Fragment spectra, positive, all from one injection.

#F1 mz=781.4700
85.0285 55 C4H5O2+
97.0294 10 C5H5O2+
99.0440 18 C5H7O2+
103.0389 82 C4H7O3+
127.0389 100 C6H7O3+
145.0494 56 C6H9O4+
163.0600 51 C6H11O5+
184.0734 16 C9H12O4+•
187.0598 10 C8H11O5+
271.0805 10 C12H15O7+
Annotation: Best ion formula, uncertain: C42H69O13+. This ion alone may not settle the call. Retention time: 4.8 min.

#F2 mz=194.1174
107.0491 4 C7H7O+
113.9636 10
131.9743 5
133.0649 5 C9H9O+
135.0440 55 C8H7O2+
136.0474 6
150.0547 7 C8H8NO2+
161.0597 6
178.0497 10
194.1174 100 C11H16NO2+ precursor
Annotation: C11H16NO2+; most likely C11H15NO2 as [M+H]+. No structure assigned. Retention time: 4.8 min.

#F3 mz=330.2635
81.0701 100 C6H9+
93.0708 53 C7H9+
95.0856 64 C7H11+
107.0854 51 C8H11+
109.1012 95 C8H13+
165.1135 49
173.1173 76 C9H17O3+
207.1241 59
277.2166 66 C18H29O2+
295.2312 45
Annotation: C18H36NO4+; most likely C18H32O4 as [M+NH4]+. No structure assigned. Retention time: 4.8 min.

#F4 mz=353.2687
81.0700 32 C6H9+
93.0699 14 C7H9+
95.0855 29 C7H11+
109.1012 20 C8H13+
121.1011 17 C9H13+
135.1167 16 C10H15+
147.0440 100 C9H7O2+
149.1325 14 C11H17+
243.2104 17 C18H27+
261.2209 52 C18H29O+
Annotation: C21H37O4+; most likely C21H36O4 as [M+H]+. No structure assigned. Retention time: 4.8 min.

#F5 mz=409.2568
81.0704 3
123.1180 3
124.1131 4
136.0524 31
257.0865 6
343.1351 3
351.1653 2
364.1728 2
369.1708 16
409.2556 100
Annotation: By mass alone: 124.1131 C8H14N+, 123.1180 C9H15+, 81.0704 C6H9+. Retention time: 4.8 min.

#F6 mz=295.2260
81.0700 80 C6H9+
95.0855 71 C7H11+
99.0804 69 C6H11O+
109.1012 42 C8H13+
113.0960 47 C7H13O+
133.0648 42 C9H9O+
147.1168 43 C11H15+
277.2157 88 C18H29O2+
279.2313 100
295.2260 93 C18H31O3+ precursor
Annotation: Composition C18H31O3+; not identified further. Retention time: 4.8 min.

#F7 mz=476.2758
81.0700 7 C6H9+
93.0699 4 C7H9+
95.0855 7 C7H11+
107.0867 4 C8H11+
119.0856 15 C9H11+
135.0805 4 C9H11O+
306.2783 100 C20H36NO+
335.2578 22 C21H35O3+
336.2618 7
437.1937 11
Annotation: C23H43NO7P+; most likely C23H42NO7P as [M+H]+. No structure assigned. Retention time: 4.9 min.

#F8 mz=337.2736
81.0700 64 C6H9+
83.0856 23 C6H11+
95.0855 67 C7H11+
109.1011 32 C8H13+
121.1010 21 C9H13+
123.1181 23
227.0527 35
320.2575 19
321.2473 42
337.2772 100 C21H37O3+ precursor
Annotation: Best ion formula, uncertain: C21H37O3+. A better scan would help confirm this. Retention time: 4.9 min.

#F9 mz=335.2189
81.0700 9 C6H9+
83.0858 3 C6H11+
93.0707 3 C7H9+
95.0855 10 C7H11+
97.1020 2 C7H13+
109.1011 5 C8H13+
121.1026 3
123.1167 4 C9H15+
195.1015 3 C11H15O3+
335.2188 100 C18H32NaO4+ precursor
Annotation: C18H32NaO4+; most likely C18H32O4 as [M+Na]+. No structure assigned. Retention time: 5.0 min.

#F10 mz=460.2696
107.0855 7 C8H11+
119.0855 100 C9H11+
120.0887 10
133.0648 5 C9H9O+
135.0804 25 C9H11O+
Annotation: C26H38NO6+; most likely C26H34O6 as [M+NH4]+. No structure assigned. A better scan would help confirm this. Retention time: 5.0 min.

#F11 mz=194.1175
95.0491 15 C6H7O+
113.9636 11
131.9742 5
135.0440 53 C8H7O2+
136.0474 5
149.0598 6 C9H9O2+
150.0549 8 C8H8NO2+
167.0701 20
178.0498 9
194.1174 100 C11H16NO2+ precursor
Annotation: C11H16NO2+; most likely C11H15NO2 as [M+H]+. No structure assigned. Retention time: 5.0 min.

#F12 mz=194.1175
95.0491 9 C6H7O+
107.0489 4 C7H7O+
113.9636 12
131.9742 6
135.0440 57 C8H7O2+
136.0473 6
150.0547 6 C8H8NO2+
167.0701 11
178.0498 8
194.1174 100 C11H16NO2+ precursor
Annotation: C11H16NO2+; most likely C11H15NO2 as [M+H]+. No structure assigned. Retention time: 5.1 min.

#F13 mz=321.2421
81.0700 6 C6H9+
95.0855 10 C7H11+
109.1012 6 C8H13+
121.1013 6 C9H13+
123.0804 22 C8H11O+
179.1429 43 C12H19O+
180.1464 5
265.1795 17 C16H25O3+
303.2357 6
321.2417 100 C20H33O3+ precursor
Annotation: A weak lead: FA 20:4;O, C20H32O3, [M+H]+. Retention time: 5.2 min.

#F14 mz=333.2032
81.0703 6 C6H9+
89.0602 4
91.0543 17 C7H7+
95.0864 7 C7H11+
109.1020 6 C8H13+
195.1019 11 C11H15O3+
240.2723 7
296.3363 8
315.1926 27 C18H28NaO3+
333.2035 100 C18H30NaO4+ precursor
Annotation: C18H30NaO4+; most likely C18H30O4 as [M+Na]+. No structure assigned. Retention time: 5.2 min.

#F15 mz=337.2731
79.0544 12 C6H7+
81.0700 57 C6H9+
83.0856 22 C6H11+
93.0699 15 C7H9+
95.0855 50 C7H11+
97.1012 14 C7H13+
107.0855 11 C8H11+
109.1012 25 C8H13+
123.1168 12 C9H15+
337.2733 100 C21H37O3+ precursor
Annotation: A weak lead: MG 18:2, C21H38O4, [M+H-H2O]+. Retention time: 5.3 min.

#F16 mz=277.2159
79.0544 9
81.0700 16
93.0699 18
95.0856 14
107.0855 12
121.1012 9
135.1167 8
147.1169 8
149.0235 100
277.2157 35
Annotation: Composition C18H29O2+; not identified further. Some main peaks are unassigned, so the spectrum may be mixed. Retention time: 5.3 min.

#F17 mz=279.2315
81.0700 100 C6H9+
95.0855 93 C7H11+
99.0804 60 C6H11O+
109.1012 40 C8H13+
135.1168 22 C10H15+
147.1168 47 C11H15+
149.0233 94
165.1274 28 C11H17O+
261.2209 22 C18H29O+
279.2314 78 C18H31O2+ precursor
Annotation: Probably FA 18:3, C18H30O2, as [M+H]+. Retention time: 5.4 min.

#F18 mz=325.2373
81.0700 11 C6H9+
93.0699 7 C7H9+
95.0856 9 C7H11+
97.1012 10 C7H13+
107.0855 9 C8H11+
109.1013 9 C8H13+
125.0962 13 C8H13O+
277.2158 13 C18H29O2+
293.2106 100 C18H29O3+
294.2140 25
Annotation: Best ion formula, uncertain: C19H33O4+. A better scan would help confirm this. Retention time: 5.4 min.

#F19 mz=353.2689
81.0700 85 C6H9+
93.0699 36 C7H9+
95.0855 79 C7H11+
107.0855 36 C8H11+
109.1012 54 C8H13+
121.1012 47 C9H13+
135.1168 44 C10H15+
243.2105 40 C18H27+
261.2210 100 C18H29O+
353.2674 40 C21H37O4+ precursor
Annotation: A weak lead: MG 18:3, C21H36O4, [M+H]+. Retention time: 5.4 min.

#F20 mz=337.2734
76.0395 100
81.0700 48 C6H9+
95.0855 50 C7H11+
109.1012 32 C8H13+
121.1012 18 C9H13+
123.1168 17 C9H15+
263.2367 19 C18H31O+
289.2155 19 C19H29O2+
321.2420 17 C20H33O3+
337.2730 24 C21H37O3+ precursor
Annotation: Composition C21H37O3+; not identified further. Retention time: 5.4 min.

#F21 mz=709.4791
81.0701 16 C6H9+
95.0856 17 C7H11+
109.1012 8 C8H13+
134.9818 100 CH5NaO4P+
575.5040 14
576.5066 8
597.4858 66
598.4892 31
599.4950 10
709.4830 20 C38H71NaO8P+ precursor
Annotation: C38H71NaO8P+; most likely C38H71O8P as [M+Na]+. No structure assigned. Retention time: 5.4 min.
Structure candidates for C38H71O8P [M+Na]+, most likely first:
- 0.30 CCCCCC=CCC=CCCCCCCCC(=O)OC(COC(=O)CCCCCCCCCCCCCCC)COP(=O)(O)OC
- 0.07 CCCC=CCC=CCCCCCCCC(=O)OC(COC(=O)CCCCCCCCCCCCCCCCC)COP(=O)(O)OC
- 0.63 other

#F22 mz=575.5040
79.0544 15 C6H7+
81.0700 80 C6H9+
83.0856 29 C6H11+
85.1013 24 C6H13+
93.0699 17 C7H9+
95.0855 90 C7H11+
97.1013 17 C7H13+
109.1012 40 C8H13+
123.1168 25 C9H15+
575.5027 100 C37H67O4+ precursor
Annotation: Best ion formula, uncertain: C37H67O4+. Retention time: 5.4 min.

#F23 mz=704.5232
81.0701 23 C6H9+
83.0857 8 C6H11+
86.0965 9
95.0856 25 C7H11+
109.1012 13 C8H13+
169.0261 9 C4H10O5P+
184.0734 100 C5H15NO4P+
575.5035 81 C37H67O4+
576.5070 41
577.5135 8
Annotation: Best ion formula, uncertain: C38H75NO8P+. Likely class: Glycerophospholipids. A better scan would help confirm this. Retention time: 5.4 min.

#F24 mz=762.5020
81.0701 17 C6H9+
95.0856 16 C7H11+
120.9662 100
164.0084 94 C2H8NNaO4P+
184.0734 81
185.0768 15
621.4850 37 C39H66NaO4+
622.4888 20
719.4609 17 C39H69NaO8P+
762.5054 19 C41H74NNaO8P+ precursor
Annotation: Composition C41H74NNaO8P+; not identified further. Retention time: 5.4 min.

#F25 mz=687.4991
81.0701 45 C6H9+
83.0857 16 C6H11+
85.1013 15 C6H13+
93.0700 13 C7H9+
95.0856 54 C7H11+
109.1012 26 C8H13+
123.1183 12
169.0261 16 C4H10O5P+
575.5035 100 C37H67O4+
576.5068 48
Annotation: Best ion formula, uncertain: C38H72O8P+. This ion alone may not settle the call. Retention time: 5.5 min.

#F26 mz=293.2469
81.0700 97 C6H9+
93.0700 13 C7H9+
95.0855 100 C7H11+
109.1012 49 C8H13+
121.1012 14 C9H13+
123.1168 26 C9H15+
135.1168 12 C10H15+
137.1325 13 C10H17+
173.1325 12
293.2464 15 C19H33O2+ precursor
Annotation: A weak lead: FA 18:3 methyl ester, C19H32O2, [M+H]+. Retention time: 5.5 min.

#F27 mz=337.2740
79.0544 16 C6H7+
81.0700 74 C6H9+
83.0856 27 C6H11+
93.0699 20 C7H9+
95.0855 68 C7H11+
97.1012 17 C7H13+
107.0855 15 C8H11+
109.1012 36 C8H13+
123.1168 15 C9H15+
337.2733 100 C21H37O3+ precursor
Annotation: A weak lead: MG 18:2, C21H38O4, [M+H-H2O]+. Retention time: 5.5 min.

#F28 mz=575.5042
79.0544 16 C6H7+
81.0701 96 C6H9+
83.0857 36 C6H11+
85.1013 27 C6H13+
93.0699 26 C7H9+
95.0855 100 C7H11+
97.1012 23 C7H13+
109.1012 48 C8H13+
121.1012 16 C9H13+
123.1169 27 C9H15+
Annotation: Best ion formula, uncertain: C37H67O4+. The call may need more than this one scan. Retention time: 5.5 min.

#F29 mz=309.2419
81.0700 19 C6H9+
93.0699 22 C7H9+
95.0855 16 C7H11+
99.0804 21 C6H11O+
121.1011 18 C9H13+
151.1118 23 C10H15O+
179.1430 26 C12H19O+
277.2158 100 C18H29O2+
278.2191 23
309.2418 34 C19H33O3+ precursor
Annotation: Probably FA 18:3;O methyl ester, C19H32O3, as [M+H]+. Retention time: 5.5 min.

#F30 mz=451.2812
81.0700 12 C6H9+
83.0857 13 C6H11+
95.0856 16 C7H11+
97.1012 11 C7H13+
112.9998 28 CH6O4P+
121.1012 10 C9H13+
135.1168 9 C10H15+
169.0261 45 C4H10O5P+
339.2896 100 C21H39O3+
340.2929 29
Annotation: [M+H]+ of C22H43O7P; a weak lead is CCCCCCCCC=CCCCCCCCC(=O)OCC(O)COP(=O)(O)OC or something close to it. Likely class: Glycerophospholipids. Retention time: 5.6 min.
Structure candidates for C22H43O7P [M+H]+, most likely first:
- 0.63 CCCCCCCCC=CCCCCCCCC(=O)OCC(O)COP(=O)(O)OC
- 0.08 CCCCCCCCC=CCCCCCCCC(=O)OC(CO)COP(=O)(O)OC
- 0.29 other

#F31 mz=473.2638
81.0700 12 C6H9+
83.0856 10 C6H11+
95.0855 12 C7H11+
97.1012 8 C7H13+
121.1011 8 C9H13+
134.9817 100 CH5NaO4P+
177.0547 17 C10H9O3+
339.2896 40 C21H39O3+
340.2931 12
473.2628 33 C22H43NaO7P+ precursor
Annotation: C22H43NaO7P+; most likely C22H43O7P as [M+Na]+. No structure assigned. Retention time: 5.6 min.
Structure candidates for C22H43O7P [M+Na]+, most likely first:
- 0.54 CCCCCCCCC=CCCCCCCCC(=O)OCC(O)COP(=O)(O)OC
- 0.08 CCCCCCCCC=CCCCCCCCC(=O)OC(CO)COP(=O)(O)OC
- 0.38 other

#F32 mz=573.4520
79.0544 38 C6H7+
81.0700 100 C6H9+
93.0699 71 C7H9+
95.0855 97 C7H11+
107.0855 50 C8H11+
109.1012 56 C8H13+
119.0855 41 C9H11+
121.1011 49 C9H13+
135.1167 43 C10H15+
277.2156 64 C18H29O2+
Annotation: Composition C36H61O5+; not identified further. A better scan would help confirm this. Retention time: 5.6 min.

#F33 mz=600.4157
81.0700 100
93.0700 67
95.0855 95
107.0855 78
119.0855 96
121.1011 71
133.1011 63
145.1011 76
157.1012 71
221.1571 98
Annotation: By mass alone: 157.1012 C12H13+, 145.1011 C11H13+, 133.1011 C10H13+, 121.1011 C9H13+, 119.0855 C9H11+, 107.0855 C8H11+, 95.0855 C7H11+, 93.0700 C7H9+, 81.0700 C6H9+. Retention time: 5.7 min.

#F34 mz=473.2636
81.0700 9 C6H9+
83.0856 8 C6H11+
95.0855 11 C7H11+
97.1011 8 C7H13+
134.9817 91 CH5NaO4P+
195.0990 72 C9H16NaO3+
196.1023 8
339.2892 39
340.2929 11
473.2635 100 C22H43NaO7P+ precursor
Annotation: [M+Na]+ of C22H43O7P; a weak lead is CCCCCCCCC=CCCCCCCCC(=O)OCC(O)COP(=O)(O)OC or something close to it. Retention time: 5.7 min.
Structure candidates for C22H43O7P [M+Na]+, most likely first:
- 0.35 CCCCCCCCC=CCCCCCCCC(=O)OCC(O)COP(=O)(O)OC
- 0.25 CCCCCCCCC=CCCCCCCCC(=O)OC(CO)COP(=O)(O)OC
- 0.40 other

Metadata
Species: Zea mays with Bacillus subtilis
Acquired on: Q-Exactive
Preparation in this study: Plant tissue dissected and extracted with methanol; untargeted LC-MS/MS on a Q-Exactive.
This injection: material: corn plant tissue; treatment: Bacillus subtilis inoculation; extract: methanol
Study: Corn-Bacillus Interaction V
